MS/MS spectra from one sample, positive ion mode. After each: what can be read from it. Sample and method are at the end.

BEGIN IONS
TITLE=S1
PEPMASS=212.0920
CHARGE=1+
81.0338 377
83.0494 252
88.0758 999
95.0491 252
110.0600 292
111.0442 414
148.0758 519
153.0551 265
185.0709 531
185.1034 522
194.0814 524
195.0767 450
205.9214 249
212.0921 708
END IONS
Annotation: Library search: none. Formula: undetermined. Precursor loses H2O to 194.0814, CH2O2 + H2O to 148.0758, C5H7NO3 to 83.0494. Small ions: 153.0551 C8H9O3+, 111.0442 C6H7O2+, 110.0600 C6H8NO+, 95.0491 C6H7O+, 88.0758 C4H10NO+, 83.0494 C5H7O+, 81.0338 C5H5O+. It comes off at 31 s.

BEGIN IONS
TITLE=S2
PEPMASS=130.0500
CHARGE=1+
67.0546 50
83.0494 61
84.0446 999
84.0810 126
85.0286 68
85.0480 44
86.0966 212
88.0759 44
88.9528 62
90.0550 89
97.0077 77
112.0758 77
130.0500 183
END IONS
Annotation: Likely Pyroglutamic acid, O=C1CCC(C(=O)O)N1 (C5H7NO3, [M+H]+). Likely class: Carboxylic acids and derivatives. (p = 0.74). It comes off at 25 s.
Annotated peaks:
- m/z 84.0446 C4H6NO+ (CH2O2 lost)
- m/z 85.0286 C4H5O2+ (CH3NO lost)
- m/z 130.0500 precursor
Ranked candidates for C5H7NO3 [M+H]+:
- Pyroglutamic acid, O=C1CCC(C(=O)O)N1, p=0.74
- 4-hydroxy-2,3-dihydro-1H-pyrrole-2-carboxylic acid, O=C(O)C1CC(O)=CN1, p=0.03
- none of these, p=0.23

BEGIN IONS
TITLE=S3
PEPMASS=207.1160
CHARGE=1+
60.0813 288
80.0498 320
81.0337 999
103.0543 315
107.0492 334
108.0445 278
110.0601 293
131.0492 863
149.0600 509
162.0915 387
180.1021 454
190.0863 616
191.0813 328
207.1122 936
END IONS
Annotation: C11H15N2O2+; most likely C11H14N2O2 as [M+H]+. No structure assigned. (p = 0.75). It comes off at 33 s.
Annotated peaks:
- m/z 60.0813 C3H10N+
- m/z 80.0498 C5H6N+
- m/z 81.0337 C5H5O+
- m/z 103.0543 C8H7+
- m/z 107.0492 C7H7O+
- m/z 108.0445 C6H6NO+ (C5H9NO lost)
- m/z 110.0601 C6H8NO+ (C5H7NO lost)
- m/z 131.0492 C9H7O+ (C2H8N2O lost)
- m/z 149.0600 C9H9O2+ (C2H6N2 lost)
- m/z 162.0915 C10H12NO+ (CH3NO lost)
- m/z 180.1021 C10H14NO2+ (HCN lost)
- m/z 190.0863 C11H12NO2+ (NH3 lost)
- m/z 191.0813 C10H11N2O2+ (CH4 lost)
- m/z 207.1122 precursor

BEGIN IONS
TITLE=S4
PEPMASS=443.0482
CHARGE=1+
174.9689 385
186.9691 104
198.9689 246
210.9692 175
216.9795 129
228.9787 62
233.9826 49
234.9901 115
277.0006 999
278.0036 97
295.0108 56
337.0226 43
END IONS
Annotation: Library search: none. Formula: undetermined. It comes off at 30 s.

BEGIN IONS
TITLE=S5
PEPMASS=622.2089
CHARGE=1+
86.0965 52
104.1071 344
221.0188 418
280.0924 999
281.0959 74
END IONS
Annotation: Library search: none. Tentative formulas, best first: C20H42NNaO17P+ (67% of fragment height). Small ions: 104.1071 C5H14NO+, 86.0965 C5H12N+. It comes off at 29 s.

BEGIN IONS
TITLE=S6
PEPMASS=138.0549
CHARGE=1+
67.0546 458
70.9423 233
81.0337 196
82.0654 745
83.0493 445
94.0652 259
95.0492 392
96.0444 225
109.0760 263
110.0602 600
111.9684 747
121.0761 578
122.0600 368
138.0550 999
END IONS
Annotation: Ion formula C7H8NO2+; adduct and structure open. (p = 0.99). It comes off at 29 s.
Annotated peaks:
- m/z 67.0546 C5H7+ (C2HNO2 lost)
- m/z 81.0337 C5H5O+ (C2H3NO lost)
- m/z 82.0654 C5H8N+ (C2O2 lost)
- m/z 83.0493 C5H7O+ (C2HNO lost)
- m/z 94.0652 C6H8N+ (CO2 lost)
- m/z 95.0492 C6H7O+ (HNCO lost)
- m/z 96.0444 C5H6NO+ (C2H2O lost)
- m/z 110.0602 C6H8NO+ (CO lost)
- m/z 138.0550 precursor

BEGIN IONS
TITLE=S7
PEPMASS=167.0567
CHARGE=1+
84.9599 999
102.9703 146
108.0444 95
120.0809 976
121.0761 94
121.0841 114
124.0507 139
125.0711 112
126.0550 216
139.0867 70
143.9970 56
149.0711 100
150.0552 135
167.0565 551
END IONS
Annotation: Ion formula C6H7N4O2+; adduct and structure open. This scan alone may not settle the call. Some main peaks are unassigned, so the spectrum may be mixed. It comes off at 25 s.

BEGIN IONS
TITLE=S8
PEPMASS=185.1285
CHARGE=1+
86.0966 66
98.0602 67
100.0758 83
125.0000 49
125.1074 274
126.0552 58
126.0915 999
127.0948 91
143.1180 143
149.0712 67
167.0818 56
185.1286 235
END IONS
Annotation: C9H17N2O2+; most likely C9H16N2O2 as [M+H]+. No structure assigned. (p = 0.87). It comes off at 34 s.
Annotated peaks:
- m/z 86.0966 C5H12N+ (C4H5NO2 lost)
- m/z 98.0602 C5H8NO+ (C4H9NO lost)
- m/z 100.0758 C5H10NO+ (C4H7NO lost)
- m/z 125.1074 C7H13N2+ (C2H4O2 lost)
- m/z 126.0552 C6H8NO2+ (C3H9N lost)
- m/z 126.0915 C7H12NO+ (C2H5NO lost)
- m/z 143.1180 C7H15N2O+ (C2H2O lost)
- m/z 185.1286 precursor
Ranked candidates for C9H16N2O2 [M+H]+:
- N-[3-(2-oxopyrrolidin-1-yl)propyl]acetamide, CC(=O)NCCCN1CCCC1=O, p=0.44
- none of these, p=0.56

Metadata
Organism or sample type: Homo sapiens
Mass spectrometer: Q Exactive
This injection: material: human milk
Accession: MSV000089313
